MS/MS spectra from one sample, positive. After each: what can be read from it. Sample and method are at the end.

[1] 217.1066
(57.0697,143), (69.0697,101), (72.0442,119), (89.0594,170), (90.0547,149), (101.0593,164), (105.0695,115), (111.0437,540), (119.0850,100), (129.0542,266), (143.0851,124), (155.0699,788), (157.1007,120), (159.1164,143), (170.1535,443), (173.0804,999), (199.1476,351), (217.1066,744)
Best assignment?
Ion formula probably C10H17O5+. This scan alone may not settle the call. (p = 0.77). Elutes at 199 s.
Peak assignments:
- 217.1066: precursor
- 173.0804: C8H13O4+ (loss of C2H4O)
- 155.0699: C8H11O3+ (loss of C2H6O2)
- 129.0542: C6H9O3+ (loss of C4H8O2)
- 119.0850: C9H11+ (loss of CH6O5)
- 111.0437: C6H7O2+
- 105.0695: C8H9+
- 101.0593: C5H9O2+
- 89.0594: C4H9O2+
- 69.0697: C5H9+
- 57.0697: C4H9+

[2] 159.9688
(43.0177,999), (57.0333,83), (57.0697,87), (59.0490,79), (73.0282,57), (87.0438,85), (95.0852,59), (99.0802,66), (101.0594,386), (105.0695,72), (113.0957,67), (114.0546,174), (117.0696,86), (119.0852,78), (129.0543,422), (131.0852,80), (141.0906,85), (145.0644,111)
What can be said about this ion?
Reads as iron adduct ion (FeC3H6NO3+). This scan alone may not settle the call. (p = 0.95). Elutes at 199 s.

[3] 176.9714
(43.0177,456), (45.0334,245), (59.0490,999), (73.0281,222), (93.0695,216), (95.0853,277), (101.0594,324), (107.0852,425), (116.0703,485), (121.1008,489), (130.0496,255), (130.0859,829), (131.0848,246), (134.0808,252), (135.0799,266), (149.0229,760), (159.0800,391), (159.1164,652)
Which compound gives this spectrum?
Not annotated. Elutes at 200 s.

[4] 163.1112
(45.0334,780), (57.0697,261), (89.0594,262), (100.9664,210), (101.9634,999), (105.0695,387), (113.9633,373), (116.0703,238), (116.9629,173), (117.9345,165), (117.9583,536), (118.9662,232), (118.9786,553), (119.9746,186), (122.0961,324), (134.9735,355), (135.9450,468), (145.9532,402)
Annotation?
Ion formula probably C11H15O+. This spectrum alone may not be enough to confirm it. Some main peaks are unassigned, so the spectrum may be mixed. Elutes at 200 s.

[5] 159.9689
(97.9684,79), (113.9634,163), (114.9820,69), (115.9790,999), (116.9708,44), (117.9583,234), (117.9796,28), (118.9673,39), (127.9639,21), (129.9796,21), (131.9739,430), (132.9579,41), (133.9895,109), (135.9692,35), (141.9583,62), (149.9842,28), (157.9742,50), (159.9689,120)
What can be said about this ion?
Reads as inorganic or metal-containing ion. (p = 0.80). Elutes at 201 s.

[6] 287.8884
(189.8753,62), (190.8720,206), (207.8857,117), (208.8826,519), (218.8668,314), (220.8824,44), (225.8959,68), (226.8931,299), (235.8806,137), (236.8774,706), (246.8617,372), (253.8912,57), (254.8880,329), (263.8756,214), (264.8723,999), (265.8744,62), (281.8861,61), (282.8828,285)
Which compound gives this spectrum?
Reads as inorganic or metal-containing ion. (p = 0.80). Elutes at 201 s.

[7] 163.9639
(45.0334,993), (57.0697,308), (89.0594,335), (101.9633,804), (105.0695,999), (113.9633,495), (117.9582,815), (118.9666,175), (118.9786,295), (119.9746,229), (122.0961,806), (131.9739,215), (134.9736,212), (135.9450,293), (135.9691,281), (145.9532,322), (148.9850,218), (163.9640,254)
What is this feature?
Precursor loses H2O to 145.9532, CO to 135.9691, CO2 to 119.9746, CH2O2 to 117.9582. Elutes at 201 s.

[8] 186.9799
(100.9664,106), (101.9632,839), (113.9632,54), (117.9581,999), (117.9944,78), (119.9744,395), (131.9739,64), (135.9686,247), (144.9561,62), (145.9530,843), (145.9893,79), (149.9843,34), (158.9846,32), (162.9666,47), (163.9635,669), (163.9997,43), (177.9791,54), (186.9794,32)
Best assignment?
Reads as inorganic or metal-containing ion. (p = 0.80). Elutes at 201 s.

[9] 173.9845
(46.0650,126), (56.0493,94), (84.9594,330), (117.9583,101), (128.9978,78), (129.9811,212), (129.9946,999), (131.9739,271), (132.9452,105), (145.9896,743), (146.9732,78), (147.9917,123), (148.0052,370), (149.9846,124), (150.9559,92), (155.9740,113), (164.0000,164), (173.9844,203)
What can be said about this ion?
Reads as inorganic or metal-containing ion. This scan alone may not settle the call. (p = 0.78). Elutes at 201 s.

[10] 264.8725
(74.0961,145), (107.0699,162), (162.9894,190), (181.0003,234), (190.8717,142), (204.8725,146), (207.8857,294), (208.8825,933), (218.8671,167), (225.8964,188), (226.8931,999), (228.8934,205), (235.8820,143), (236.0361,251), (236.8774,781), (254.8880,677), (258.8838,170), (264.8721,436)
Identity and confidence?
Reads as inorganic or metal-containing ion. (p = 0.65). Elutes at 201 s.

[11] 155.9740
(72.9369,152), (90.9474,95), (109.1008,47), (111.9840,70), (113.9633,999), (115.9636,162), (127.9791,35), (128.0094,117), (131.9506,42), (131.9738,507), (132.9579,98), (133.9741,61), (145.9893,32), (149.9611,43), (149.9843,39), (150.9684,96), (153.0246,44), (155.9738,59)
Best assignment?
Reads as iron adduct ion (FeC4H6NO2+). (p = 0.97). Elutes at 201 s.

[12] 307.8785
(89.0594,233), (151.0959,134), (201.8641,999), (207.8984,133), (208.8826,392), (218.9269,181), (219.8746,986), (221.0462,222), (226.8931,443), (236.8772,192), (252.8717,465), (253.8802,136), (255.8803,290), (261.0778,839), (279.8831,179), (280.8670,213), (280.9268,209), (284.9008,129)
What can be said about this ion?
Precursor loses HCN to 280.8670, CO to 279.8831. By mass alone: 89.0594 C4H9O2+. Elutes at 201 s.

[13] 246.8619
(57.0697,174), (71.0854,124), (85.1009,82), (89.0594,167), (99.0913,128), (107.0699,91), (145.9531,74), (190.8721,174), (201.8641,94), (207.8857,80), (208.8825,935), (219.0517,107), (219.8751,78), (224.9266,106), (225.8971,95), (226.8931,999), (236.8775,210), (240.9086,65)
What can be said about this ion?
Unassigned. Elutes at 201 s.

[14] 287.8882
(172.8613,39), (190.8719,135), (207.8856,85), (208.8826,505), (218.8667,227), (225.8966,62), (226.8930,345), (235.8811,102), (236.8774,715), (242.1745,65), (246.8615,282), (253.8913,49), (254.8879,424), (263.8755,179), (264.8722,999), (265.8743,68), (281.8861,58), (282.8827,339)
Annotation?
Reads as inorganic or metal-containing ion. (p = 0.80). Elutes at 201 s.

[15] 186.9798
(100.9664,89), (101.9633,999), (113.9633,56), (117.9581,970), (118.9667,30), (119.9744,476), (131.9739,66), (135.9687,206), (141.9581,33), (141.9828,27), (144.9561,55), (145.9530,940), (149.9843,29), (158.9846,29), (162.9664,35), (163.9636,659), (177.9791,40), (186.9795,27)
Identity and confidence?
Reads as inorganic or metal-containing ion. (p = 0.80). Elutes at 202 s.

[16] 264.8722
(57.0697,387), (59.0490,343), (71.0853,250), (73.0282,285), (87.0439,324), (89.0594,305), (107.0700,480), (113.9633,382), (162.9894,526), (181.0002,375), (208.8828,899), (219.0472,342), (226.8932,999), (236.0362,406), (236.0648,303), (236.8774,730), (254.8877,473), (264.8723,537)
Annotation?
Precursor loses CO to 236.8774. By mass alone: 59.0490 C3H7O+, 57.0697 C4H9+. Elutes at 202 s.

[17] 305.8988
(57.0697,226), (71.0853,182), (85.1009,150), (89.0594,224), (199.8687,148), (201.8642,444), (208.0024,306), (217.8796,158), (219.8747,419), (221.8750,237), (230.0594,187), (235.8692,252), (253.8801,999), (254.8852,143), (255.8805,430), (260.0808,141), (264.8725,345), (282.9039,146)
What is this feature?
Reads as inorganic or metal-containing ion. (p = 0.80). Elutes at 202 s.

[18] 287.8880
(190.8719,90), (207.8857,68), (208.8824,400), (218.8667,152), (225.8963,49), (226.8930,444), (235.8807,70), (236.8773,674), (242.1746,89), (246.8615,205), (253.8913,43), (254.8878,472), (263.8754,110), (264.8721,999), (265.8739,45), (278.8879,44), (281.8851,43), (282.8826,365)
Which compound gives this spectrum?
Reads as inorganic or metal-containing ion. (p = 0.80). Elutes at 202 s.

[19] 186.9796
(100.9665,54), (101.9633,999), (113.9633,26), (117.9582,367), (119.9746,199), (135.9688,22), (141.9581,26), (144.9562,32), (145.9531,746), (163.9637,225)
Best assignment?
Reads as inorganic or metal-containing ion. (p = 0.80). Elutes at 202 s.

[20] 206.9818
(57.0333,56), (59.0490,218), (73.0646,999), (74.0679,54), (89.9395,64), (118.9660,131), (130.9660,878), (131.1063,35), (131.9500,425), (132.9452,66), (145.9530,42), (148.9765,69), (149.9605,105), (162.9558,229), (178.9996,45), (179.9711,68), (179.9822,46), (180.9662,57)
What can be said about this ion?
Precursor loses C2H5NO2 to 131.9500. Elutes at 203 s.

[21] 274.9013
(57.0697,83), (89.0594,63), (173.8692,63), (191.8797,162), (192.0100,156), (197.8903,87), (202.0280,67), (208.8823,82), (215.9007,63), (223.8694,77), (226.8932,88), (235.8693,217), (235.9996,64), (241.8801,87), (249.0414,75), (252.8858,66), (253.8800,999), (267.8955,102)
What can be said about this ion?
By mass alone: 57.0697 C4H9+. Elutes at 204 s.

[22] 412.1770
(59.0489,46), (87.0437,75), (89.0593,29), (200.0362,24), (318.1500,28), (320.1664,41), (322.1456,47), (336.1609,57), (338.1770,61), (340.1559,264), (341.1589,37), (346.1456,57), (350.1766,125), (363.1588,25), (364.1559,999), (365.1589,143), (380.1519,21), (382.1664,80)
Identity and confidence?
By mass alone: 87.0437 C4H7O2+. Ranked ion formulas (unconfirmed): C20H30NO6S+ (score 0.49, explains 81%). Elutes at 204 s.

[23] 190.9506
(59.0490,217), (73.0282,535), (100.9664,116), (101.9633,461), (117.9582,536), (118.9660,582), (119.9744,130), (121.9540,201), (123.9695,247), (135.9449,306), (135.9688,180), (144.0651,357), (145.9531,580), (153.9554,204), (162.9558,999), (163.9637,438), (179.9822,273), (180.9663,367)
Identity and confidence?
Reads as inorganic or metal-containing ion. (p = 0.80). Elutes at 204 s.

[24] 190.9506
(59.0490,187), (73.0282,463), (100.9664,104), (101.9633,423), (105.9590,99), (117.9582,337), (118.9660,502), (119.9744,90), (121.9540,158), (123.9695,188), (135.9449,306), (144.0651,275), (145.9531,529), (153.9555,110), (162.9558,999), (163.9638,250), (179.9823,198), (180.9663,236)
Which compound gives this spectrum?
Reads as inorganic or metal-containing ion. (p = 0.80). Elutes at 205 s.

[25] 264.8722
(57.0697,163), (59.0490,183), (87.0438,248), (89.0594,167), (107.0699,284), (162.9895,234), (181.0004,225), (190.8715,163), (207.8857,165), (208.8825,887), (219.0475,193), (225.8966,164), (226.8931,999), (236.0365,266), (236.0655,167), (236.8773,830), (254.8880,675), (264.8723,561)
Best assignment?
Precursor loses CO to 236.8773, C2H2O3 to 190.8715. By mass alone: 59.0490 C3H7O+, 57.0697 C4H9+. Elutes at 205 s.

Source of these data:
Source: Archangium primigenium
Mass spectrometer: Orbitrap Fusion
Method: Orbitrap Fusion
Study: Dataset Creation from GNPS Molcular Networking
